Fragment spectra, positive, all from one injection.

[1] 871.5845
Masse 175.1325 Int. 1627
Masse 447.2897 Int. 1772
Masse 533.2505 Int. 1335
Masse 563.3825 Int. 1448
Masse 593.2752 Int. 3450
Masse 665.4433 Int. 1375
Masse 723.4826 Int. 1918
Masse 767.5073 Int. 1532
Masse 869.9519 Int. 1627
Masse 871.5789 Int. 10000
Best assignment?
Unknown. Retention time: 720 s.

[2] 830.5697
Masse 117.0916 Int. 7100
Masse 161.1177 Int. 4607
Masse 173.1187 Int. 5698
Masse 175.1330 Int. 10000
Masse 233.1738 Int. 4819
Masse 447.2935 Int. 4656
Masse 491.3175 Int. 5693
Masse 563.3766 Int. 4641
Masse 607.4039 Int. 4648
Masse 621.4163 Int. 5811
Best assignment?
By mass alone: 117.0916 C6H13O2+. Retention time: 652 s.

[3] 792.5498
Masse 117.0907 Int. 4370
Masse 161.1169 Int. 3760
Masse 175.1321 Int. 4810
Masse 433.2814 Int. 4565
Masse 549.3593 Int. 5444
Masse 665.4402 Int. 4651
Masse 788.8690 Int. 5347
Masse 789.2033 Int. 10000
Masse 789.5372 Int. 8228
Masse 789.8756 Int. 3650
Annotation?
Best ion formula, uncertain: C45H79NO8P+. A better scan would help confirm this. Retention time: 650 s.

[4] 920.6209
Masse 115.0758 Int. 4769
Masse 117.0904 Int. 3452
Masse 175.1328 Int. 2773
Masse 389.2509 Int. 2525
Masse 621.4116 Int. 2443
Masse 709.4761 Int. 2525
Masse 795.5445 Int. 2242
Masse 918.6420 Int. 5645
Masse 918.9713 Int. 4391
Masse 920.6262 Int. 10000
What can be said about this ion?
By mass alone: 115.0758 C6H11O2+. Retention time: 707 s.

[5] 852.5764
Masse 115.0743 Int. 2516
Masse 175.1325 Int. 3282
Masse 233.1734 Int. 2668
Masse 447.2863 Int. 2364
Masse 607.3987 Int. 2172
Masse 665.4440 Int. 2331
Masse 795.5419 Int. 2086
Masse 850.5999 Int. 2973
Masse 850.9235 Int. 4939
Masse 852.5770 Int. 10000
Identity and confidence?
Unassigned. Retention time: 652 s.

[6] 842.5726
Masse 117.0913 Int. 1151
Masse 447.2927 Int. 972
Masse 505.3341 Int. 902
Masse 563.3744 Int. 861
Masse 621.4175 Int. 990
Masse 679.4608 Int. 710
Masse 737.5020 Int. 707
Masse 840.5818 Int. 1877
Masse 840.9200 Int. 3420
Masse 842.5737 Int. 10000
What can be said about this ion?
By mass alone: 117.0913 C6H13O2+. Retention time: 734 s.

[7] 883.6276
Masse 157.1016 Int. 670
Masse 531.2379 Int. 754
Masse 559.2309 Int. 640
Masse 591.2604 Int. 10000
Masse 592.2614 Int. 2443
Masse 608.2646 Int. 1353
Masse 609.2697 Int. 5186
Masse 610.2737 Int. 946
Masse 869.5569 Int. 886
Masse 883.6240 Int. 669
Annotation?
By mass alone: 157.1016 C12H13+. Retention time: 665 s.

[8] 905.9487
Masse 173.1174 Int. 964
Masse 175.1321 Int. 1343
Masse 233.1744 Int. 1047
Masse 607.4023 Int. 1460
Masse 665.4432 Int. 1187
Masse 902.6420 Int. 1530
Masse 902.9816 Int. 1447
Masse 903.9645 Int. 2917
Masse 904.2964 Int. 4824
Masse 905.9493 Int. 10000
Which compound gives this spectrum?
No confident match or formula. Retention time: 666 s.

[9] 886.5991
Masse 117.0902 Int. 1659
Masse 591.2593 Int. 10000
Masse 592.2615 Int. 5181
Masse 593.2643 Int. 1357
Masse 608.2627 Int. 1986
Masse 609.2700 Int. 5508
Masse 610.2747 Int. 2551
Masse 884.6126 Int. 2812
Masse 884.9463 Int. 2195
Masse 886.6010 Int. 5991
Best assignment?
No annotation. Retention time: 678 s.

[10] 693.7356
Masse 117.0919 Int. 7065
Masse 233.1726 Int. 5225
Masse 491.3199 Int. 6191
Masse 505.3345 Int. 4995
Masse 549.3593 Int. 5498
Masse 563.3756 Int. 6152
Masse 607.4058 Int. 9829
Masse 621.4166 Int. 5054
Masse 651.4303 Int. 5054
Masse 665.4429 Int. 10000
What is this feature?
By mass alone: 117.0919 C6H13O2+. Retention time: 642 s.

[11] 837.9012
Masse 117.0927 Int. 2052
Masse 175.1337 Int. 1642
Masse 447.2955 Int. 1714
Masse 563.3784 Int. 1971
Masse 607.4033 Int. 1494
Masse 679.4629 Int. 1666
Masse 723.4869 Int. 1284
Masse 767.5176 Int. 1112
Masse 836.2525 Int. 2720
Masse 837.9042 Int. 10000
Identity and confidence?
No confident match or formula. Retention time: 679 s.

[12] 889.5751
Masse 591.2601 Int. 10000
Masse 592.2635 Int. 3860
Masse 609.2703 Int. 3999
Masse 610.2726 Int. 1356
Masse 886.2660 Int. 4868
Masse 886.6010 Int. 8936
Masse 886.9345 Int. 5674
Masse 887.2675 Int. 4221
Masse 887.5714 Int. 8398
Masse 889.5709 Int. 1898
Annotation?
Best ion formula, uncertain: C55H75N4O6+. The selected precursor is its M+2 isotope peak. Retention time: 652 s.

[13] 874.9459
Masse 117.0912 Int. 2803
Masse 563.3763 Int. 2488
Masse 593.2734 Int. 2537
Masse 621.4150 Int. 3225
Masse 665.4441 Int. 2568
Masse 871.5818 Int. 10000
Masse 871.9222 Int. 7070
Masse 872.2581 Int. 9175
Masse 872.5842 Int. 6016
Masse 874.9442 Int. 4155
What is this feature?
Not annotated. Retention time: 726 s.

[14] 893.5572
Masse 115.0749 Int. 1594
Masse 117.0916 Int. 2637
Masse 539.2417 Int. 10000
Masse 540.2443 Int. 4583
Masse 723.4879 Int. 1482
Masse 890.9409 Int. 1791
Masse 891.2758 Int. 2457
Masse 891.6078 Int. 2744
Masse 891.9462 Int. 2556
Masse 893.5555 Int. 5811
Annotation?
By mass alone: 117.0916 C6H13O2+. Retention time: 687 s.

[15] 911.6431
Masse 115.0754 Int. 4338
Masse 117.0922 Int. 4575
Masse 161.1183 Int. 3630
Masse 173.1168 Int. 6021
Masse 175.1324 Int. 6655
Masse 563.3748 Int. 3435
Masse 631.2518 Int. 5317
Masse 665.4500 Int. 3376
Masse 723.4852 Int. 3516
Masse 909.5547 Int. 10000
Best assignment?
No confident match or formula. Retention time: 668 s.

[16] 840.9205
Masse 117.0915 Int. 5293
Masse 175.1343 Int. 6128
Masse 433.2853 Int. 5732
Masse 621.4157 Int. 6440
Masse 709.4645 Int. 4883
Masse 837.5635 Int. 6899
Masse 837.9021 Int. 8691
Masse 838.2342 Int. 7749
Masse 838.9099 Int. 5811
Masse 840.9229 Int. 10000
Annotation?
By mass alone: 117.0915 C6H13O2+. Retention time: 711 s.

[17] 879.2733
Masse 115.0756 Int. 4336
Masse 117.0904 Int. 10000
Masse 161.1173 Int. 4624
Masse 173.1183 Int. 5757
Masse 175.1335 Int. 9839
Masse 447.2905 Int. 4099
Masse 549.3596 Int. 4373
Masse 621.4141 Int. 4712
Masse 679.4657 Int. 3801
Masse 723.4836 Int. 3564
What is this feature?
By mass alone: 115.0756 C6H11O2+. Retention time: 648 s.

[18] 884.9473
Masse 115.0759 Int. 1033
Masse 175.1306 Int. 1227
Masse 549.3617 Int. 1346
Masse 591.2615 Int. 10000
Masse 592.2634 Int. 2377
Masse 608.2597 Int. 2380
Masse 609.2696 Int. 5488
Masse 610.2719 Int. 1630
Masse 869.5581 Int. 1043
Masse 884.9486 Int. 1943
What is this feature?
By mass alone: 115.0759 C6H11O2+. Retention time: 677 s.

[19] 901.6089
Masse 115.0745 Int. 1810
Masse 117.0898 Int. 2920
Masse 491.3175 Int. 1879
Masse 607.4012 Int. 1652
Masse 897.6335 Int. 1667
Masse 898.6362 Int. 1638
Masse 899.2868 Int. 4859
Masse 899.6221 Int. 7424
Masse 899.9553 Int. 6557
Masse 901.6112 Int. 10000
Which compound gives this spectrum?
Unassigned. Retention time: 632 s.

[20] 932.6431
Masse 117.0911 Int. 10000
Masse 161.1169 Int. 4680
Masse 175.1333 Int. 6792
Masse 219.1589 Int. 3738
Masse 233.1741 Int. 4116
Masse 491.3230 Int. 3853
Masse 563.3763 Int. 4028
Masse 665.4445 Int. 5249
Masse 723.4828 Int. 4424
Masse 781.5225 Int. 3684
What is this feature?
Not annotated. Retention time: 720 s.

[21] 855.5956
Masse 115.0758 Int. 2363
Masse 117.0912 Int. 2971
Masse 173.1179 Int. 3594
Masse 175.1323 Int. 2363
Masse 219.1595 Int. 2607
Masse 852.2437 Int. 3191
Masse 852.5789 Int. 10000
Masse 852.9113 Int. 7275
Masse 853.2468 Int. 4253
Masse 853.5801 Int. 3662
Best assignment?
By mass alone: 115.0758 C6H11O2+. Retention time: 663 s.

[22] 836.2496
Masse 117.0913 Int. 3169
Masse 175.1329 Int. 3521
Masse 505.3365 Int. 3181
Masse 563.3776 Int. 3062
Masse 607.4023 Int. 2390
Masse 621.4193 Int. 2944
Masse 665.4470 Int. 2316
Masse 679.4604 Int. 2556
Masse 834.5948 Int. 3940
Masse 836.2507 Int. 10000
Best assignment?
By mass alone: 117.0913 C6H13O2+. Retention time: 636 s.

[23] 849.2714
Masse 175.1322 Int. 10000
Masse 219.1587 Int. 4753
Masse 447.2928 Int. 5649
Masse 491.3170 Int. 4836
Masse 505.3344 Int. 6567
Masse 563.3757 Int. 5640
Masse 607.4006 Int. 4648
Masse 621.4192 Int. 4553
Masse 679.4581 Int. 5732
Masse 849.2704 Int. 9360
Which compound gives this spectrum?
Not annotated. Retention time: 634 s.

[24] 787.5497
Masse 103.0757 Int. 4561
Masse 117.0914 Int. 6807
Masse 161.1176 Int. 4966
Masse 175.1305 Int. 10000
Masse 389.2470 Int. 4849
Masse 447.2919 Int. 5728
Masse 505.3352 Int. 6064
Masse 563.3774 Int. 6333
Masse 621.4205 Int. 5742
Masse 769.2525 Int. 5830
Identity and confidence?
By mass alone: 117.0914 C6H13O2+, 103.0757 C5H11O2+. Retention time: 659 s.

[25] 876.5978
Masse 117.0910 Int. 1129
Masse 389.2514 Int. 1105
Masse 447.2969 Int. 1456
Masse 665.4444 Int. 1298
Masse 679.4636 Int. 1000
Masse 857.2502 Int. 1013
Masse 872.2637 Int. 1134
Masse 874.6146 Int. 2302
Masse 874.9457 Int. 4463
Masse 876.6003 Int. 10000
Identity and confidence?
Not annotated. Retention time: 736 s.

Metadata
Organism: Cyanobacteria
MS platform: maXis
Study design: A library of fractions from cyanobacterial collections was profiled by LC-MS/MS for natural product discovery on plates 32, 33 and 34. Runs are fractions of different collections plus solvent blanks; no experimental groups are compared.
Project: Cyanobacteria Plate 32 33 34
